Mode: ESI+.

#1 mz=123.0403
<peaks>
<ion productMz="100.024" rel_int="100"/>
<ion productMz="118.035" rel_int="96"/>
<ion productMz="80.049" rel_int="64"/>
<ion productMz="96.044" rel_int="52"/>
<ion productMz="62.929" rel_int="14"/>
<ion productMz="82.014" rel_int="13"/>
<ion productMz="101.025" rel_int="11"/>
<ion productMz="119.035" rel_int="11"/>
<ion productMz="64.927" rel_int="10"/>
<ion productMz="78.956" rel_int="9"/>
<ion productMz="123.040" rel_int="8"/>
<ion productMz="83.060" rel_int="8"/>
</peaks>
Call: No formula scored well. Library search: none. Retention time: 21.8 min.

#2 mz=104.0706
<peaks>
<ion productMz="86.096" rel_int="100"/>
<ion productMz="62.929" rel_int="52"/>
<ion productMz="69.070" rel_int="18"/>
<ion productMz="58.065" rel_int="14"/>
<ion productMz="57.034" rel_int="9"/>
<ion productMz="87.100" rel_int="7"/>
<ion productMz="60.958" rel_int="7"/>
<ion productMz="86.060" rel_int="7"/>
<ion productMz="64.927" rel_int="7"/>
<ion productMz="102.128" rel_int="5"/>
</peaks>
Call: Likely formula C4H9NO2 ([M+H]+, ion C4H10NO2+). Much of the strong signal is not assigned to this ion. Retention time: 22.0 min.

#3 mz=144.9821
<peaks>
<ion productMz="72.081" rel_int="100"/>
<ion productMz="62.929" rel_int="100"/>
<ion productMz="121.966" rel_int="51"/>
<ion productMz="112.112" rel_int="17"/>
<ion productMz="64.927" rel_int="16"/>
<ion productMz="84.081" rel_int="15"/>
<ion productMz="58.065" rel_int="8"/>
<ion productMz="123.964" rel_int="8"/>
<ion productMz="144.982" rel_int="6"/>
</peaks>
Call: Likely inorganic or metal-containing ion. This scan alone may not settle the call. Retention time: 22.0 min.

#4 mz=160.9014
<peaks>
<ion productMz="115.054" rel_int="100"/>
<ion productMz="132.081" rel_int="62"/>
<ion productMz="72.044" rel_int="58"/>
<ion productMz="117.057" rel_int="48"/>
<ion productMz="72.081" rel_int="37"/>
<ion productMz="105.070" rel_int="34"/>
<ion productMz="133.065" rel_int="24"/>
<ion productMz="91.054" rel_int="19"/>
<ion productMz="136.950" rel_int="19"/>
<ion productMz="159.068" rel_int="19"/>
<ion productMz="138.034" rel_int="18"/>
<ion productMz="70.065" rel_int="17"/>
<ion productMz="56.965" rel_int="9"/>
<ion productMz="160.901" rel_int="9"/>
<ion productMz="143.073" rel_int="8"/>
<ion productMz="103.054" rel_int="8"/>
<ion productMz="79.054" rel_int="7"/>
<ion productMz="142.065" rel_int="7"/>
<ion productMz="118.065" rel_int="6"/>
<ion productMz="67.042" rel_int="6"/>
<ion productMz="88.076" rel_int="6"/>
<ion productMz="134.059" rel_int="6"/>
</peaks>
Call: No formula scored well. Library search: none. Retention time: 22.0 min.

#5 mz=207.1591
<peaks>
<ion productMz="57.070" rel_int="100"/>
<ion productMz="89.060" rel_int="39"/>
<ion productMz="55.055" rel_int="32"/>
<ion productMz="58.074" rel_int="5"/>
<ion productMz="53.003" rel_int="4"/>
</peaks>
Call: Tentatively Triethylene glycol monobutyl ether, CCCCOCCOCCOCCO (C10H22O4, [M+H]+). Likely class: Organooxygen compounds. Retention time: 21.5 min.
Assigned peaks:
  m/z 53.003 C3HO+
  m/z 55.055 C4H7+
  m/z 57.070 C4H9+
  m/z 89.060 C4H9O2+
Ranked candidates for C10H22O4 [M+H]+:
  Triethylene glycol monobutyl ether, CCCCOCCOCCOCCO 0.58
  something else 0.42

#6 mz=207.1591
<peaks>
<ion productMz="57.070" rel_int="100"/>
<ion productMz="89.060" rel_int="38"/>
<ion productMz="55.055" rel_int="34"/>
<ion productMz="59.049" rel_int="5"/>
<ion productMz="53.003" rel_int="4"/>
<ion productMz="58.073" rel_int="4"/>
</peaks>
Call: Tentatively Triethylene glycol monobutyl ether, CCCCOCCOCCOCCO (C10H22O4, [M+H]+). Likely class: Organooxygen compounds. Retention time: 22.1 min.
Assigned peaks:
  m/z 53.003 C3HO+
  m/z 55.055 C4H7+
  m/z 57.070 C4H9+
  m/z 59.049 C3H7O+
  m/z 89.060 C4H9O2+
Ranked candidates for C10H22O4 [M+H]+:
  Triethylene glycol monobutyl ether, CCCCOCCOCCOCCO 0.58
  something else 0.42

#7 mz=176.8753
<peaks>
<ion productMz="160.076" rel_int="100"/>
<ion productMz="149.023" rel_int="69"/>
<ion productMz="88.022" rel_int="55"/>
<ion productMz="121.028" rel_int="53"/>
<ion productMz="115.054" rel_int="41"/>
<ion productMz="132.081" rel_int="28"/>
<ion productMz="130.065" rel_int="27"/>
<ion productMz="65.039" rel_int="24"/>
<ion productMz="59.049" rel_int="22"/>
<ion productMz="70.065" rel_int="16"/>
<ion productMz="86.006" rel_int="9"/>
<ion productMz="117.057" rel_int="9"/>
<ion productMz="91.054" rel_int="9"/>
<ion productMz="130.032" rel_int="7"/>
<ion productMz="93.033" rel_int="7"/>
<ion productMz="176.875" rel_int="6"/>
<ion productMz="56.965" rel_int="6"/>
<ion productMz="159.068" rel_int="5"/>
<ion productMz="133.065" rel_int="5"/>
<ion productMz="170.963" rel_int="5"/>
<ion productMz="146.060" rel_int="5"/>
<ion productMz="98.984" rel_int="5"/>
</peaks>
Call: No formula scored well. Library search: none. Retention time: 21.7 min.

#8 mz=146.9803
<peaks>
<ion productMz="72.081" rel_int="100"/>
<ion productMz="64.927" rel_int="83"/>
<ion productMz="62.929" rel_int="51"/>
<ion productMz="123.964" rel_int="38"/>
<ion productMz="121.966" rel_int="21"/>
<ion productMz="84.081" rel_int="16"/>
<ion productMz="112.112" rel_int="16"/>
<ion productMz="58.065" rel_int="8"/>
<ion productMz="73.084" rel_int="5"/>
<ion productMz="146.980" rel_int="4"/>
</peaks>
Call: No formula scored well. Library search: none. Retention time: 22.1 min.

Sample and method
Organism or sample type: Escherichia coli
MS platform: Exactive (Thermo Scientific)
Preparation in this study: Extraction with chloroform:methanol:water (1:3:1) for HILIC (ZIC-pHILIC) or 2:1 chloroform:methanol for lipids (C30 reverse phase); UltiMate 3000 RSLC coupled to Exactive Orbitrap.
Study design: Untargeted LC-MS metabolomics of Escherichia coli treated with eight antibacterial compounds, with blinded analysis to infer modes of action. An untreated control was followed over 4 h to show metabolome drift over time.
Title: MetaboLights MTBLS464 - GNPS Untargeted Metabolomics To Ascertain Antibiotic Modes of Action
Repository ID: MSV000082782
